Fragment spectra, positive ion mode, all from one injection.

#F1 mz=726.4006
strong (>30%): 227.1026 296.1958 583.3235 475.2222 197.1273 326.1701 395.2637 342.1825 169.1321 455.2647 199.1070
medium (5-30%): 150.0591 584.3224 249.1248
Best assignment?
Not annotated. tR 5.0 min.

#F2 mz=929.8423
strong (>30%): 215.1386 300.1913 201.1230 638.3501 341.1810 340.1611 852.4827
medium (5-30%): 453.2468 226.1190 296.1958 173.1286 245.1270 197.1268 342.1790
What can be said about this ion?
No annotation. tR 5.0 min.

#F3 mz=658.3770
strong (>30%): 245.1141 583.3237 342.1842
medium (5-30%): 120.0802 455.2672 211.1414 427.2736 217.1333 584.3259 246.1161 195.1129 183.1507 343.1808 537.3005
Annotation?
By mass alone: 120.0802 C8H10N+. tR 5.0 min.

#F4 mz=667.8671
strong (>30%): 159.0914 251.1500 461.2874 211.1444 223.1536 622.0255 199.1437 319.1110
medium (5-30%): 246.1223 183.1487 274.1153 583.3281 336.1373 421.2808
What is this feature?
By mass alone: 159.0914 C10H11N2+. tR 5.0 min.

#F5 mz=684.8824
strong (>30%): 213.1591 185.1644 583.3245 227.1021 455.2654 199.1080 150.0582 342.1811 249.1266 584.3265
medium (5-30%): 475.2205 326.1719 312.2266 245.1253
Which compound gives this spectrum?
No confident match or formula. tR 5.0 min.

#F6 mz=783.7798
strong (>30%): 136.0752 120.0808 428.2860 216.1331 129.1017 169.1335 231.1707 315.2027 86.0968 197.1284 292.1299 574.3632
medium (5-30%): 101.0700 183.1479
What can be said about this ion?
By mass alone: 120.0808 C8H10N+, 101.0700 C4H9N2O+, 86.0968 C5H12N+. tR 5.0 min.

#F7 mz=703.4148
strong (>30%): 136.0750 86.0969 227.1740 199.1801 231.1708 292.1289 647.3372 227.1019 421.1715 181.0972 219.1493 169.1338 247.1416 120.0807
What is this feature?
By mass alone: 120.0807 C8H10N+, 86.0969 C5H12N+. tR 5.1 min.

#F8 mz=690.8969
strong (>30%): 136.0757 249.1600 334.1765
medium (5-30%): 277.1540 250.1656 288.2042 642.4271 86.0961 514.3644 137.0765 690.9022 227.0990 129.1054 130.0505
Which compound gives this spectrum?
By mass alone: 130.0505 C5H8NO3+, 86.0961 C5H12N+. tR 5.1 min.

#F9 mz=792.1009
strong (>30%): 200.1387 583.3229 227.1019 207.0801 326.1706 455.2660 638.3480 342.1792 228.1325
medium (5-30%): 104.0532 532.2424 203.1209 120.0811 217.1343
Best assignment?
By mass alone: 120.0811 C8H10N+. tR 5.1 min.

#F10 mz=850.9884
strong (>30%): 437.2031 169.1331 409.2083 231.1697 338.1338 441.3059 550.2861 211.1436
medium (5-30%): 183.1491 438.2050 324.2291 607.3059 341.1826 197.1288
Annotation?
Not annotated. tR 5.1 min.

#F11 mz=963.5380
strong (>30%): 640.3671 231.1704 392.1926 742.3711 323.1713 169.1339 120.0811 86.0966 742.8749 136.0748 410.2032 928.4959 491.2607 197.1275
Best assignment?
Mass differences fit H2O + NH3 to 928.4959. By mass alone: 169.1339 C9H17N2O+, 120.0811 C8H10N+, 86.0966 C5H12N+. tR 5.1 min.

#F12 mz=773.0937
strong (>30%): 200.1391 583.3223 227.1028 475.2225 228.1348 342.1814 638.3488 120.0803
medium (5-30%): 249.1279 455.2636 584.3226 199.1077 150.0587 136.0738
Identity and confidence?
By mass alone: 120.0803 C8H10N+. tR 5.2 min.

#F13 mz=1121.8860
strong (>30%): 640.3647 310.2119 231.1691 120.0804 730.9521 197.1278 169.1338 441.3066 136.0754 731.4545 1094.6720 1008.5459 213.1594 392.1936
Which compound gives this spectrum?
By mass alone: 120.0804 C8H10N+. tR 5.2 min.

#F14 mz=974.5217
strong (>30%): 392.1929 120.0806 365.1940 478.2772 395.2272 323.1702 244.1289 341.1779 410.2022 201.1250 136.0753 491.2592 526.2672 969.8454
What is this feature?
By mass alone: 120.0806 C8H10N+. tR 5.2 min.

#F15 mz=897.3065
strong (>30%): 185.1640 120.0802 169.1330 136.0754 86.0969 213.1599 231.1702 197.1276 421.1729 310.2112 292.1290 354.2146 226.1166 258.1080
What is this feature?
By mass alone: 120.0802 C8H10N+, 86.0969 C5H12N+. tR 5.2 min.

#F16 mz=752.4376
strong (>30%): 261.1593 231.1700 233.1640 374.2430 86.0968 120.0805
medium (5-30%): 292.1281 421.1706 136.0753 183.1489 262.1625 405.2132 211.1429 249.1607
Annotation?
By mass alone: 120.0805 C8H10N+, 86.0968 C5H12N+. tR 5.2 min.

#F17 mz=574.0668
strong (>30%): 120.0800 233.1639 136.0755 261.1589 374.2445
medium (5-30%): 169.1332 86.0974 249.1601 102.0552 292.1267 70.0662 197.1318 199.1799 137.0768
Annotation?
By mass alone: 120.0800 C8H10N+, 102.0552 C4H8NO2+, 86.0974 C5H12N+. tR 5.2 min.

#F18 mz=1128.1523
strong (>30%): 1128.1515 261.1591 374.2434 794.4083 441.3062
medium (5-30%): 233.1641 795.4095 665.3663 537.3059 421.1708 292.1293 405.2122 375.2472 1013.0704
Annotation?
No confident match or formula. tR 5.3 min.

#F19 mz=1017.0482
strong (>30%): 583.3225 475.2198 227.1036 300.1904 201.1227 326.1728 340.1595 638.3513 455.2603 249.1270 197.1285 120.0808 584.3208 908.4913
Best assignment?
By mass alone: 120.0808 C8H10N+. tR 5.3 min.

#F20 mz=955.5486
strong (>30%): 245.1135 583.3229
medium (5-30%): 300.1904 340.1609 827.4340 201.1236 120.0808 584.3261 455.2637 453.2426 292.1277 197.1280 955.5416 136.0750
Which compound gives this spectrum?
By mass alone: 120.0808 C8H10N+. tR 5.3 min.

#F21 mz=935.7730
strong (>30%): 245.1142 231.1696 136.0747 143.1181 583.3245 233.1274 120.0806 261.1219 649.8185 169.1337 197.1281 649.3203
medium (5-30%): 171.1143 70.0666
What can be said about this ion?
By mass alone: 143.1181 C7H15N2O+, 120.0806 C8H10N+. tR 5.3 min.

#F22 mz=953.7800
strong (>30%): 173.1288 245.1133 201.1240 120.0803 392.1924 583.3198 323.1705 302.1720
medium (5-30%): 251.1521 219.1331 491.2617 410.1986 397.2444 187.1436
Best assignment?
By mass alone: 120.0803 C8H10N+. tR 5.4 min.

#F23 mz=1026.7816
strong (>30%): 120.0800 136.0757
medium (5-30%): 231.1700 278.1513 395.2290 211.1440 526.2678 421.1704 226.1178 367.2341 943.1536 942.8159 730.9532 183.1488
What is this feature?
By mass alone: 120.0800 C8H10N+. tR 5.4 min.

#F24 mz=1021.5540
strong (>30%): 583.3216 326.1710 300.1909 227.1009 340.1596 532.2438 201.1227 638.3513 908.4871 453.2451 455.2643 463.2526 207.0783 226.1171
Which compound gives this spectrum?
No annotation. tR 5.4 min.

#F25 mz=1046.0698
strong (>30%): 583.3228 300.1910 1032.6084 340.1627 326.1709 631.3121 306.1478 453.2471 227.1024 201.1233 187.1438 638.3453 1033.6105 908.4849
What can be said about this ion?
No annotation. tR 5.5 min.

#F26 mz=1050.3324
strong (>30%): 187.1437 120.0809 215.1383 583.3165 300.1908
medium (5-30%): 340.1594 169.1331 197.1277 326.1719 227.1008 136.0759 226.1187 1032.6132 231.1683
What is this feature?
By mass alone: 136.0759 C8H10NO+, 120.0809 C8H10N+. tR 5.6 min.

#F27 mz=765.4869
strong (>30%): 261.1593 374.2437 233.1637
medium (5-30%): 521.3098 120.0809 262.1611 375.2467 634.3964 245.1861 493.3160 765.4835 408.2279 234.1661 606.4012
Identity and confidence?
By mass alone: 120.0809 C8H10N+. tR 5.6 min.

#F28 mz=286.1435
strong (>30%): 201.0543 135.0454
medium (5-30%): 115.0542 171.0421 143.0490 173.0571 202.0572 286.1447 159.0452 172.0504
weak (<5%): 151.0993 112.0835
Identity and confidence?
Tentative composition C17H20NO3+. A better scan would help confirm this. tR 6.0 min.
Peak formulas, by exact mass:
  115.0542 C9H7+
  143.0490 C10H7O+
  201.0543 C12H9O3+
  286.1447 precursor

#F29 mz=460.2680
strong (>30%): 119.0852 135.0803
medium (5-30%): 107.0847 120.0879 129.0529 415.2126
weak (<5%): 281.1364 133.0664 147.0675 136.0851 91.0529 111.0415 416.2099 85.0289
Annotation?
Tentative composition C26H38NO6+. A better scan would help confirm this. tR 6.3 min.
Peak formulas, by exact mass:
  107.0847 C8H11+
  119.0852 C9H11+
  135.0803 C9H11O+
  281.1364 C15H21O5+
  415.2126 C24H31O6+

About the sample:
Source given for the study: food metagenome
Instrument: maXis
Extract: ethanol-water
Method: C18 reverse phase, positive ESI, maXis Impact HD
Material: food
Title: GFOP - Food - Plate1-26;28
